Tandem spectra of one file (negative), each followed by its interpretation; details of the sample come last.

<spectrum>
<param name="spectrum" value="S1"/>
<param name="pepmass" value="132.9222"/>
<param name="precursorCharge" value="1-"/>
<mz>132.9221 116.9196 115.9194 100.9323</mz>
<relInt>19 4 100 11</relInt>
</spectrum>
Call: Reads as inorganic or metal-containing ion. A better scan would help confirm this. Estimated probability 0.78. Elutes at 202 s. CE 21.5.

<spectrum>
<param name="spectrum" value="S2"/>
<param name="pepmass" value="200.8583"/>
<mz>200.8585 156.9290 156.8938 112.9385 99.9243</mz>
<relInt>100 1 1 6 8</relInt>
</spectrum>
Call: Reads as inorganic or metal-containing ion. Estimated probability 0.80. Elutes at 202 s. CE 21.5.

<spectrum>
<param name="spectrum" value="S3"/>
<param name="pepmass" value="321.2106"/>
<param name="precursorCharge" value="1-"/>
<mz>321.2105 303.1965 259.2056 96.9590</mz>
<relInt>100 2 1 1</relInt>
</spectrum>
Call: Tentative composition C16H33O4S-. A better scan would help confirm this. Elutes at 202 s. CE 21.5.

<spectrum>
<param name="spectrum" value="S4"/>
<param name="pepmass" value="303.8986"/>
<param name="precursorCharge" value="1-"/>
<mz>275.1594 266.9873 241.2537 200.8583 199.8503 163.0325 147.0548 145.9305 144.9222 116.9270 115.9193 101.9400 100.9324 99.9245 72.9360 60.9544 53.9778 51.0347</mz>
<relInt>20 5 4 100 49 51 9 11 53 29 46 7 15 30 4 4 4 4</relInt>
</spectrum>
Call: Reads as inorganic or metal-containing ion. Estimated probability 0.80. Elutes at 202 s. CE 21.5.

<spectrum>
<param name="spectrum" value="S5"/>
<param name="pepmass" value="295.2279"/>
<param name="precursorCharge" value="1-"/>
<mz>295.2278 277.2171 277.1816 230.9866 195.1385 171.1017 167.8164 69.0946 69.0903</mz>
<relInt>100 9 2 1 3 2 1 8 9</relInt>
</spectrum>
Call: Ion formula C18H31O3-; adduct and structure open. Elutes at 202 s. CE 21.5.

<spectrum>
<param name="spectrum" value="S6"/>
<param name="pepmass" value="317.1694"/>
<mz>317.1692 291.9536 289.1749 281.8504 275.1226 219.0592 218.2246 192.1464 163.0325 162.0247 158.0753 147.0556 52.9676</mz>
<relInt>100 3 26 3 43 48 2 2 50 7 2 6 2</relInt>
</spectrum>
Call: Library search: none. Formula: undetermined. Precursor loses CO to 289.1749, C3H6 to 275.1226. Elutes at 203 s. CE 21.5.

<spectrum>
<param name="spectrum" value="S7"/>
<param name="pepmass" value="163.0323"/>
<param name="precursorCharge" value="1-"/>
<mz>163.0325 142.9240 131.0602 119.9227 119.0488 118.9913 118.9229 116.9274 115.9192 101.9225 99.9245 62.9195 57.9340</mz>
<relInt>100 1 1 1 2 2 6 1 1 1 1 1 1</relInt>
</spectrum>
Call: Reads as inorganic or metal-containing ion. Estimated probability 0.80. Elutes at 204 s. CE 21.5.

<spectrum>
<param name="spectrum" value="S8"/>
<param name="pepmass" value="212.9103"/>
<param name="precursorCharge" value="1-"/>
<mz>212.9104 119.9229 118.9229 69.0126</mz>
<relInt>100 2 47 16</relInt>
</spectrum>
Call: Reads as inorganic or metal-containing ion. Estimated probability 0.80. Elutes at 204 s. CE 21.5.

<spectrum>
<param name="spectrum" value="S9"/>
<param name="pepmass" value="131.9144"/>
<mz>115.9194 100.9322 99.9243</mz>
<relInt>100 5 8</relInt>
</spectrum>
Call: Reads as inorganic or metal-containing ion. A better scan would help confirm this. Estimated probability 0.78. Elutes at 204 s. CE 21.5.

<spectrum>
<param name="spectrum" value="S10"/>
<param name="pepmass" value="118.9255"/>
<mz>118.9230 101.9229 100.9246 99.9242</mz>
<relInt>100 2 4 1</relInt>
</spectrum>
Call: Reads as inorganic or metal-containing ion. Estimated probability 0.80. Elutes at 204 s. CE 21.5.

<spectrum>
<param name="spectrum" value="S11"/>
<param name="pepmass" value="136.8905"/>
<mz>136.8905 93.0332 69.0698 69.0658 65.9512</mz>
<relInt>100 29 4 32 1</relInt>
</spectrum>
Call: Reads as inorganic or metal-containing ion. A better scan would help confirm this. Estimated probability 0.78. The spectrum may be mixed. Elutes at 204 s. CE 21.5.

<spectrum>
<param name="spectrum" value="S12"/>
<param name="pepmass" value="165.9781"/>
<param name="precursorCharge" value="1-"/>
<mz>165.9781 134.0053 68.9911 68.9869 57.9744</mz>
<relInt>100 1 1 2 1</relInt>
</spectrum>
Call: Reads as inorganic or metal-containing ion. A better scan would help confirm this. Estimated probability 0.78. Elutes at 205 s. CE 21.5.

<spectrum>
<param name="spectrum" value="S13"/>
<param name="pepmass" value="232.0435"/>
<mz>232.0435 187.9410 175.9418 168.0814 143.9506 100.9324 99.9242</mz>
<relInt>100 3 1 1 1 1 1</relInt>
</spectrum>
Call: Reads as inorganic or metal-containing ion. Estimated probability 0.80. Elutes at 205 s. CE 21.5.

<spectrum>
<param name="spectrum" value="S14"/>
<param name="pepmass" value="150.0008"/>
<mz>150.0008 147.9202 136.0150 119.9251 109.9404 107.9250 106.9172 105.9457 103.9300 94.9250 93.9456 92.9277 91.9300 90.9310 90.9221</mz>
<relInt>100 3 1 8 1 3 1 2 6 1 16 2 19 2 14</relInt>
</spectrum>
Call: Reads as inorganic or metal-containing ion. Estimated probability 0.80. The spectrum may be mixed. Elutes at 205 s. CE 21.5.

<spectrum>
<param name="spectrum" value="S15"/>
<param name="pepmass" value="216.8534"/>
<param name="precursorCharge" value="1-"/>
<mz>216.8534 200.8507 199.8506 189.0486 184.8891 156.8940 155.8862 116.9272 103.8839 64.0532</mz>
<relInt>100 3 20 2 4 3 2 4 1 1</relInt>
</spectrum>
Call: Reads as inorganic or metal-containing ion. Estimated probability 0.80. Elutes at 205 s. CE 21.5.

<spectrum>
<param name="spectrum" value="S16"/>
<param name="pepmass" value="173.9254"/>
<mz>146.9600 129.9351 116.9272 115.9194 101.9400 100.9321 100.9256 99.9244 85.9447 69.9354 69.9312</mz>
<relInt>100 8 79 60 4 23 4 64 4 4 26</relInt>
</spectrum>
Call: Reads as inorganic or metal-containing ion. Estimated probability 0.80. Elutes at 205 s. CE 21.5.

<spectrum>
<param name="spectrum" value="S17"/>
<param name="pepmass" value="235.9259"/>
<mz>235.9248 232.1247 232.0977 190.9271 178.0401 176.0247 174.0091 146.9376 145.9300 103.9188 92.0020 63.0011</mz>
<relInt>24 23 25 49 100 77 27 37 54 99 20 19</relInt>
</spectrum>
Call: Reads as inorganic or metal-containing ion. Estimated probability 0.80. Elutes at 206 s. CE 21.5.

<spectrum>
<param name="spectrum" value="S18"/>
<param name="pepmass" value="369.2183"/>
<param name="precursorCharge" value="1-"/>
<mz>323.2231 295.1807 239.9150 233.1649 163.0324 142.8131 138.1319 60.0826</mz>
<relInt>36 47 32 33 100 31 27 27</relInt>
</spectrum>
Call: Tentative composition C22H29N2O3-. A better scan would help confirm this. Elutes at 206 s. CE 21.5.

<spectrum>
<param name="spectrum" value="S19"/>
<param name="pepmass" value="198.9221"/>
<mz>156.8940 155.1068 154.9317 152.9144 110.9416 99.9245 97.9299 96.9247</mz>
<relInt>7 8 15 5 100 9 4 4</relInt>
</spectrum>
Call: Reads as inorganic or metal-containing ion. Estimated probability 0.80. Elutes at 207 s. CE 21.5.

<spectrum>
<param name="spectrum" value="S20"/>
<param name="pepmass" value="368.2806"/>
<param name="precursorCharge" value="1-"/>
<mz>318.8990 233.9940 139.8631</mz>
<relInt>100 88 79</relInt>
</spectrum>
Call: Tentative composition C21H38NO4-. A better scan would help confirm this. Elutes at 207 s. CE 21.5.

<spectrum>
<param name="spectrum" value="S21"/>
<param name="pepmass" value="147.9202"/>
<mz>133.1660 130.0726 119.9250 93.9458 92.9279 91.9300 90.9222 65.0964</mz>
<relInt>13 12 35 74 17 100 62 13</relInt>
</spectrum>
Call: Reads as inorganic or metal-containing ion. Estimated probability 0.80. Elutes at 207 s. CE 21.5.

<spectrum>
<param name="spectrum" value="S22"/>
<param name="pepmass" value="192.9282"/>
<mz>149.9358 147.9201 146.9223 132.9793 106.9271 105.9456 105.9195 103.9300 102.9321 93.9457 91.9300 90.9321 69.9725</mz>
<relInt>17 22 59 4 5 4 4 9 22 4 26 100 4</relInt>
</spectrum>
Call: Reads as inorganic or metal-containing ion. Estimated probability 0.80. Elutes at 208 s. CE 21.5.

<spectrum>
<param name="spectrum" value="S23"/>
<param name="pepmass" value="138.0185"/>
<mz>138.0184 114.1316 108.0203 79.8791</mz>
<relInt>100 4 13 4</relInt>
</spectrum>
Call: Reads as inorganic or metal-containing ion. A better scan would help confirm this. Estimated probability 0.78. Elutes at 209 s. CE 21.5.

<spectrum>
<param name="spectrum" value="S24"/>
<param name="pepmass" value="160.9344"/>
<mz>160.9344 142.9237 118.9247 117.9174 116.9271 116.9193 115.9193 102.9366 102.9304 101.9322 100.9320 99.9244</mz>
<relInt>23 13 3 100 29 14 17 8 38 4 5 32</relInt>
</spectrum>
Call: Reads as inorganic or metal-containing ion. Estimated probability 0.80. The spectrum may be mixed. Elutes at 209 s. CE 21.5.

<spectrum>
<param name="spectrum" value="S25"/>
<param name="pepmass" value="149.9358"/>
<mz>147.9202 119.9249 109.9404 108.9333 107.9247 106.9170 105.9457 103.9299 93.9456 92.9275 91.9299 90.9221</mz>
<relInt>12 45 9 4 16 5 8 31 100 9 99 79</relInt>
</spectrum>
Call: Reads as inorganic or metal-containing ion. Estimated probability 0.80. Elutes at 210 s. CE 21.5.

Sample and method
Organism or sample type: Solanum lycopersicum
Acquired on: Thermo Q Exactive Plus Orbitrap
Method: C30 reversed phase, negative mode
Treatment: control (no waterlogging)
Material: roots
Extract: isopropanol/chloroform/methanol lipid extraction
Strain: Moneymaker
This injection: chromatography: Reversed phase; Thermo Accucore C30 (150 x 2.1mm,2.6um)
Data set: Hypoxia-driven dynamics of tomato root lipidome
